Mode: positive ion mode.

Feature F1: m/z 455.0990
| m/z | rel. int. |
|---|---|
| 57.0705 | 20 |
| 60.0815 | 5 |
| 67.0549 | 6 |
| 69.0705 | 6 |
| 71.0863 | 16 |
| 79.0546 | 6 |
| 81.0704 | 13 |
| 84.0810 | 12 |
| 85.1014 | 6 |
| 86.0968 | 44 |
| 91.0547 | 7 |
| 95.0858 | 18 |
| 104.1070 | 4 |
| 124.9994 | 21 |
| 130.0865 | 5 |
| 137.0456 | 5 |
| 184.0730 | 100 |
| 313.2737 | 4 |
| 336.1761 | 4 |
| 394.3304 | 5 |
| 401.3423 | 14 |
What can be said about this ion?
Small ions: 95.0858 C7H11+, 91.0547 C7H7+, 86.0968 C5H12N+, 85.1014 C6H13+, 84.0810 C5H10N+, 81.0704 C6H9+, 79.0546 C6H7+, 71.0863 C5H11+, 69.0705 C5H9+, 67.0549 C5H7+, 57.0705 C4H9+. RT 8.2 min.

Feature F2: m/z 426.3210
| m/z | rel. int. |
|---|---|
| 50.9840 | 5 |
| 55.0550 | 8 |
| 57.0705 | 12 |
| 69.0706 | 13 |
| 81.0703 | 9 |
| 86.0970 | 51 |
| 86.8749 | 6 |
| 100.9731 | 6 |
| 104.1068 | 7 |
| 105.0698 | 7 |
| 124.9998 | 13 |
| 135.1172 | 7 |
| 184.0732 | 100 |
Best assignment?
Small ions: 135.1172 C10H15+, 104.1068 C5H14NO+, 86.0970 C5H12N+, 81.0703 C6H9+, 69.0706 C5H9+, 57.0705 C4H9+, 55.0550 C4H7+. RT 8.2 min.

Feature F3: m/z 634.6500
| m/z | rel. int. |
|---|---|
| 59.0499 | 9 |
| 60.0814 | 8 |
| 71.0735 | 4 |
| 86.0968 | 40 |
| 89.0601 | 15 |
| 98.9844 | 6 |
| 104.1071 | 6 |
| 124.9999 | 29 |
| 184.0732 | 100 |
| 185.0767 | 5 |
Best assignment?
Small ions: 104.1071 C5H14NO+, 89.0601 C4H9O2+, 86.0968 C5H12N+, 60.0814 C3H10N+, 59.0499 C3H7O+. RT 8.3 min.

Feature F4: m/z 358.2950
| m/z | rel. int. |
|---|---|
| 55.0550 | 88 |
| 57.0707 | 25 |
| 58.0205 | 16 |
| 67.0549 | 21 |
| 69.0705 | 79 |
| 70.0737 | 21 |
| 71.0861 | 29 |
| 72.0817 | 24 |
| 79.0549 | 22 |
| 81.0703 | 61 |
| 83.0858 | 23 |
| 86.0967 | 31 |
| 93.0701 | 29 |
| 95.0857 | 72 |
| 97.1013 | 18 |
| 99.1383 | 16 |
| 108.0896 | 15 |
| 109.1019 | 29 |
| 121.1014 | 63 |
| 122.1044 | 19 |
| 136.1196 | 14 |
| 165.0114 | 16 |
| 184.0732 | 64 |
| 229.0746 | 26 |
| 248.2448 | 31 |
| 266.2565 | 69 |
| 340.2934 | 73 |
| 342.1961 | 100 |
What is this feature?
Small ions: 121.1014 C9H13+, 109.1019 C8H13+, 97.1013 C7H13+, 95.0857 C7H11+, 93.0701 C7H9+, 86.0967 C5H12N+, 83.0858 C6H11+, 81.0703 C6H9+, 79.0549 C6H7+, 72.0817 C4H10N+, 71.0861 C5H11+, 69.0705 C5H9+, 67.0549 C5H7+, 57.0707 C4H9+, 55.0550 C4H7+. RT 8.2 min.

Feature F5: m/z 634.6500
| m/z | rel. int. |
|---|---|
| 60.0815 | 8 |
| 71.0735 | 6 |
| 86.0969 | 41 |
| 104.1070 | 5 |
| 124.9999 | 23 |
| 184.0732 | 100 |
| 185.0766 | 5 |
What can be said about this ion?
Small ions: 104.1070 C5H14NO+, 86.0969 C5H12N+, 60.0815 C3H10N+. RT 8.2 min.

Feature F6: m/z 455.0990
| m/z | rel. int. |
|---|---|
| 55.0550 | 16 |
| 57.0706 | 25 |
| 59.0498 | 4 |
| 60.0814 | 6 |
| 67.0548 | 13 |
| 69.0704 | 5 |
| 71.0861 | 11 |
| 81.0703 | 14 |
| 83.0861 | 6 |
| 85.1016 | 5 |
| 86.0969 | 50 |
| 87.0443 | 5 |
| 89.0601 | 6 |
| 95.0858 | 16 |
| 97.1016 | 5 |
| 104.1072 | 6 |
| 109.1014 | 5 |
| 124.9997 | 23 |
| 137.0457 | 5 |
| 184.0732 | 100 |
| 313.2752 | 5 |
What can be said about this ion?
Small ions: 104.1072 C5H14NO+, 95.0858 C7H11+, 89.0601 C4H9O2+, 86.0969 C5H12N+, 85.1016 C6H13+, 83.0861 C6H11+, 81.0703 C6H9+, 71.0861 C5H11+, 69.0704 C5H9+, 67.0548 C5H7+, 60.0814 C3H10N+, 57.0706 C4H9+, 55.0550 C4H7+. RT 8.3 min.

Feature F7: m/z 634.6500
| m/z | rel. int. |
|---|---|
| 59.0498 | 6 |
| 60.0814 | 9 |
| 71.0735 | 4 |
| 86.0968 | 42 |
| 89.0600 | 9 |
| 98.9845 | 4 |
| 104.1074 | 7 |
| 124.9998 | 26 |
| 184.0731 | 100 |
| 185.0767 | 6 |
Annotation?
Small ions: 104.1074 C5H14NO+, 89.0600 C4H9O2+, 86.0968 C5H12N+, 60.0814 C3H10N+, 59.0498 C3H7O+. RT 8.2 min.

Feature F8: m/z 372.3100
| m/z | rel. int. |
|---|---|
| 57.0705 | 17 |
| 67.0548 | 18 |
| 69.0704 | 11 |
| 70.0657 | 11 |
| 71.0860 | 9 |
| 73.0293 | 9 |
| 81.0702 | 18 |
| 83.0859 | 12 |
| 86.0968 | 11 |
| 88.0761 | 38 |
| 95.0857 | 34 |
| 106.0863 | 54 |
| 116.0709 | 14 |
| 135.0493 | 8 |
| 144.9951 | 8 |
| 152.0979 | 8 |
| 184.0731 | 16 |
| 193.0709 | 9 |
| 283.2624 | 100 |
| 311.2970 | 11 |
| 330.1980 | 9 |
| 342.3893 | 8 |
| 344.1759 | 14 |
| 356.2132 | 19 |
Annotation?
Best ion formula, uncertain: C21H42NO4+. A better scan would help confirm this. (p = 0.81). RT 8.2 min.
Annotated peaks: 311.2970: C20H39O2+; 283.2624: C18H35O2+; 95.0857: C7H11+; 83.0859: C6H11+; 81.0702: C6H9+; 73.0293: C3H5O2+; 71.0860: C5H11+; 69.0704: C5H9+; 67.0548: C5H7+; 57.0705: C4H9+

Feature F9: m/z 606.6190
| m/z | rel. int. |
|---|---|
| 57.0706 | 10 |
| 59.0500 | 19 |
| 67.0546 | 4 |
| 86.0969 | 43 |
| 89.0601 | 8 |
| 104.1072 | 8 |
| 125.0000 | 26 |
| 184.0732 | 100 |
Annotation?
Small ions: 104.1072 C5H14NO+, 89.0601 C4H9O2+, 86.0969 C5H12N+, 59.0500 C3H7O+, 57.0706 C4H9+. RT 8.2 min.

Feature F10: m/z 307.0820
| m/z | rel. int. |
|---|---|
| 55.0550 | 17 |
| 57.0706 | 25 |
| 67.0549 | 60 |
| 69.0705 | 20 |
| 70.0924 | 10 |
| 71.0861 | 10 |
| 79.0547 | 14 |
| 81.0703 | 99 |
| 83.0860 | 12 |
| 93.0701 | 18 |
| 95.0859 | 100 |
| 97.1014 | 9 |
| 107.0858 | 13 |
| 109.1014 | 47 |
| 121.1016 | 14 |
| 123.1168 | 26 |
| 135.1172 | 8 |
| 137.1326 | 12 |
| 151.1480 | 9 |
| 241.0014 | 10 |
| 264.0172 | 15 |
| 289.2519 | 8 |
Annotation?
Candidate ion formulas, none certain: C15H15O7+ (82% of fragment height). If C15H15O7+: assigned ions: 107.0858 C8H11+, 95.0859 C7H11+, 93.0701 C7H9+, 81.0703 C6H9+, 79.0547 C6H7+, 69.0705 C5H9+, 67.0549 C5H7+, 57.0706 C4H9+, 55.0550 C4H7+. RT 8.3 min.

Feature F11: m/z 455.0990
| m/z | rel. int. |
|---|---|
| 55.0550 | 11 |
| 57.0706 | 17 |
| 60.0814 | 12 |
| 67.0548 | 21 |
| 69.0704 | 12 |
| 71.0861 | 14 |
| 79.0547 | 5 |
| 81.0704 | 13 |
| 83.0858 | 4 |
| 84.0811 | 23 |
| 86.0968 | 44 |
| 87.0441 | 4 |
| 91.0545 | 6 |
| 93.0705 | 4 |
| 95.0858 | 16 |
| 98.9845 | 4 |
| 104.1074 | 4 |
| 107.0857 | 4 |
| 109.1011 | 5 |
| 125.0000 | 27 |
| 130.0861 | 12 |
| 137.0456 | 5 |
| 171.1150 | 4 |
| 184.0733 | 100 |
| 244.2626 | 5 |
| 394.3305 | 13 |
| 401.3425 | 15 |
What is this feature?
Small ions: 95.0858 C7H11+, 91.0545 C7H7+, 86.0968 C5H12N+, 84.0811 C5H10N+, 81.0704 C6H9+, 71.0861 C5H11+, 69.0704 C5H9+, 67.0548 C5H7+, 60.0814 C3H10N+, 57.0706 C4H9+, 55.0550 C4H7+. Possible markers: 84.0811 (lysine or pipecolate immonium). RT 8.2 min.

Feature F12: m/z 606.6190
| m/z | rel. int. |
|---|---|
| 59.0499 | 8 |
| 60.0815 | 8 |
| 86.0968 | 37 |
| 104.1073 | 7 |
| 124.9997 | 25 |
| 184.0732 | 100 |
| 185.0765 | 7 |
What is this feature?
Small ions: 104.1073 C5H14NO+, 86.0968 C5H12N+, 60.0815 C3H10N+, 59.0499 C3H7O+. RT 8.2 min.

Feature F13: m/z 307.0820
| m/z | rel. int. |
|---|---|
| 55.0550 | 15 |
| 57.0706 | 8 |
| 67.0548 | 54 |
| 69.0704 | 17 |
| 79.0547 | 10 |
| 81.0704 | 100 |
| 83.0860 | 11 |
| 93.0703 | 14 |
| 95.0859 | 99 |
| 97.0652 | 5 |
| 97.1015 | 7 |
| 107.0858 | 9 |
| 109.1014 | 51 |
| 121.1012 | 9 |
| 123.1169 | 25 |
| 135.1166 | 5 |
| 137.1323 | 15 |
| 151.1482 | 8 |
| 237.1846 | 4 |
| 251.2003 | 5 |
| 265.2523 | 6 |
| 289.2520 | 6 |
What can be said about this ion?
Candidate ion formulas, none certain: C15H15O7+ (87% of fragment height). If C15H15O7+: fragment formulas: 107.0858 C8H11+, 97.0652 C6H9O+, 95.0859 C7H11+, 93.0703 C7H9+, 81.0704 C6H9+, 79.0547 C6H7+, 69.0704 C5H9+, 67.0548 C5H7+, 57.0706 C4H9+, 55.0550 C4H7+. RT 8.2 min.

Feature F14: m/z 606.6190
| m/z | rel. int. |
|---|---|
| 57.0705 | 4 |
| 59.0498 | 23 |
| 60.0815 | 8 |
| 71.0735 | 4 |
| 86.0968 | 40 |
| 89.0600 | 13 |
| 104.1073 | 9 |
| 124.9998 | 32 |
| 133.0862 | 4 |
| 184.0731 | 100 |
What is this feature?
Small ions: 104.1073 C5H14NO+, 89.0600 C4H9O2+, 86.0968 C5H12N+, 60.0815 C3H10N+, 59.0498 C3H7O+. RT 8.3 min.

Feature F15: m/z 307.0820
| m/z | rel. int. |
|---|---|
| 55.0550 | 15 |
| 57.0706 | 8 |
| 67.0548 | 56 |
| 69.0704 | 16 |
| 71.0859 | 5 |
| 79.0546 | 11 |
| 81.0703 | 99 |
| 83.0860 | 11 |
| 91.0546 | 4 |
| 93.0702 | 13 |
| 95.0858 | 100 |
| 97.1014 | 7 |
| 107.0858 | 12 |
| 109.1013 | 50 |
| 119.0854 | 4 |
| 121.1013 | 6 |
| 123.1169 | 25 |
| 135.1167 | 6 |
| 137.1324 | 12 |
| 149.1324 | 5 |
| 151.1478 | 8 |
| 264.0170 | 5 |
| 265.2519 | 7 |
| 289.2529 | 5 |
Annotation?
Candidate ion formulas, none certain: C15H15O7+ (87% of fragment height). If C15H15O7+: assigned ions: 119.0854 C9H11+, 107.0858 C8H11+, 95.0858 C7H11+, 93.0702 C7H9+, 91.0546 C7H7+, 81.0703 C6H9+, 79.0546 C6H7+, 69.0704 C5H9+, 67.0548 C5H7+, 57.0706 C4H9+, 55.0550 C4H7+. RT 8.2 min.

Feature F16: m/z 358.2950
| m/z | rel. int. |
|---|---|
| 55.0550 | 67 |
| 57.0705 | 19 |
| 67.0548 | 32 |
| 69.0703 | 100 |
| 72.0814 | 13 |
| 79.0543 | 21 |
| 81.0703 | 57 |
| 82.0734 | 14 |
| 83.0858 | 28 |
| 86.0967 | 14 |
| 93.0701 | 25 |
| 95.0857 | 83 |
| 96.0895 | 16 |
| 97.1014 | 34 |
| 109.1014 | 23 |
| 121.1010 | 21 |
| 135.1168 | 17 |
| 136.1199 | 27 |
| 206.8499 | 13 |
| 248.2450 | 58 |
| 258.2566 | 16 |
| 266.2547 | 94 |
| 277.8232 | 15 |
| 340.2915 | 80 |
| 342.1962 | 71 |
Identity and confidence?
Best ion formula, uncertain: C20H40NO4+. (p = 0.55). RT 8.2 min.
Annotated peaks: 135.1168: C10H15+; 121.1010: C9H13+; 109.1014: C8H13+; 97.1014: C7H13+; 95.0857: C7H11+; 93.0701: C7H9+; 86.0967: C5H12N+; 83.0858: C6H11+; 81.0703: C6H9+; 79.0543: C6H7+; 72.0814: C4H10N+; 69.0703: C5H9+; 67.0548: C5H7+; 57.0705: C4H9+; 55.0550: C4H7+

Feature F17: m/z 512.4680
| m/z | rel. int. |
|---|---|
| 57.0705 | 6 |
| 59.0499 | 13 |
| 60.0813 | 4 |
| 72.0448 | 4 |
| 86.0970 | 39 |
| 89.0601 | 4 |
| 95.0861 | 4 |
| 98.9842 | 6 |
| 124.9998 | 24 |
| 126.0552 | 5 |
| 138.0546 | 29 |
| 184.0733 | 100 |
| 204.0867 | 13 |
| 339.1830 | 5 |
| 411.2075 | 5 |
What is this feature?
Small ions: 86.0970 C5H12N+, 59.0499 C3H7O+, 57.0705 C4H9+. RT 8.2 min.

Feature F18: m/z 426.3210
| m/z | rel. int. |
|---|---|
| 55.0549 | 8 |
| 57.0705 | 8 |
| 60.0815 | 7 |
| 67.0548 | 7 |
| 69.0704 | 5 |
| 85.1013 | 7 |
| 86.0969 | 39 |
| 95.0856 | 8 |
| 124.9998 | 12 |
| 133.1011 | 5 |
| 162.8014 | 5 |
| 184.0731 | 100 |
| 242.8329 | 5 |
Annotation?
Small ions: 95.0856 C7H11+, 86.0969 C5H12N+, 85.1013 C6H13+, 69.0704 C5H9+, 67.0548 C5H7+, 60.0815 C3H10N+, 57.0705 C4H9+, 55.0549 C4H7+. RT 8.3 min.

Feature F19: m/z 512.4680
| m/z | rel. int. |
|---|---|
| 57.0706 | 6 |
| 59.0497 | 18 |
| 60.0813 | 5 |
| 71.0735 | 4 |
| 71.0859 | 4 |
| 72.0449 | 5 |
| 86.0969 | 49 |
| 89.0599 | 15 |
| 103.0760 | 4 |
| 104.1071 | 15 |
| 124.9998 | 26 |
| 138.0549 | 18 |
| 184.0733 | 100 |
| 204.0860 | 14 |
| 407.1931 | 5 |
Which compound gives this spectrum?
Small ions: 104.1071 C5H14NO+, 89.0599 C4H9O2+, 86.0969 C5H12N+, 72.0449 C3H6NO+, 60.0813 C3H10N+, 59.0497 C3H7O+, 57.0706 C4H9+. Possible markers: 89.0599 (polyethylene glycol unit). RT 8.3 min.

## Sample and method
Species: Papio
MS platform: Q Exactive
Preparation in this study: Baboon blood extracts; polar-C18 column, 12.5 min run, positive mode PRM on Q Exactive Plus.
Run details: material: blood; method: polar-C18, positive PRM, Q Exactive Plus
Title: Massive UTEP BB Pos PRM 04192019
